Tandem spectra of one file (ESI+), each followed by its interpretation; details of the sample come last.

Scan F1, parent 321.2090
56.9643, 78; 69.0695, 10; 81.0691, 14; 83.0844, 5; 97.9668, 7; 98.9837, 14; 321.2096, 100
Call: Small ions: 83.0844 C6H11+, 81.0691 C6H9+, 69.0695 C5H9+. Elutes at 1188 s.

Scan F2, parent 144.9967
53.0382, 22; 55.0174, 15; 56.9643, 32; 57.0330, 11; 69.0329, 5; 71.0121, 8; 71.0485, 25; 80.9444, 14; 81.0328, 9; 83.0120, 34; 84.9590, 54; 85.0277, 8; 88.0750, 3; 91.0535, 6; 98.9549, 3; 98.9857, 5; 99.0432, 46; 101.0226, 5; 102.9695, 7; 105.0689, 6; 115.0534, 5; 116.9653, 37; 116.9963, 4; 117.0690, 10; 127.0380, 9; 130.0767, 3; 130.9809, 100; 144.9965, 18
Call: Reads as inorganic or metal-containing ion. This scan alone may not settle the call. Confidence 0.77. Elutes at 1189 s.

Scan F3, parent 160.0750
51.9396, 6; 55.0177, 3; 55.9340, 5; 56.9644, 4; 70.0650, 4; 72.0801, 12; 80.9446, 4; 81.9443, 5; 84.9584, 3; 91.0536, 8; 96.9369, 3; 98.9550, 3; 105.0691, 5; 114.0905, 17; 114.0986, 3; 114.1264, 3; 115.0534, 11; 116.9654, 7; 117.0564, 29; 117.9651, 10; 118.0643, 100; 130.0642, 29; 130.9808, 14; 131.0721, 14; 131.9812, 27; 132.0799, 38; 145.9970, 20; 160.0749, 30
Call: [M+H]+ of C10H9NO; best candidate, uncertain: Indole-3-acetaldehyde, O=CCc1c[nH]c2ccccc12. Likely class: Indoles and derivatives. Confidence 0.53. Elutes at 1189 s.
Ranked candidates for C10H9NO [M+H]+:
Indole-3-acetaldehyde, O=CCc1c[nH]c2ccccc12 0.53
something else 0.47
Fragment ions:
91.0536: C7H7+ (C3H3NO lost)
105.0691: C8H9+ (C2HNO lost)
115.0534: C9H7+ (CH3NO lost)
117.0564: C8H7N+•
118.0643: C8H8N+ (C2H2O lost)
130.0642: C9H8N+ (CH2O lost)
131.0721: C9H9N+•
132.0799: C9H10N+ (CO lost)
160.0749: C10H10NO+ (precursor)

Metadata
Sample origin: Homo sapiens
Mass spectrometer: Orbitrap Fusion Lumos
Sample metadata: material: plasma (NIST RM 8231 suite); group: suite 3 material B; method: C18 HSS T3, positive mode; extract: cold ethanol protein precipitation
Study: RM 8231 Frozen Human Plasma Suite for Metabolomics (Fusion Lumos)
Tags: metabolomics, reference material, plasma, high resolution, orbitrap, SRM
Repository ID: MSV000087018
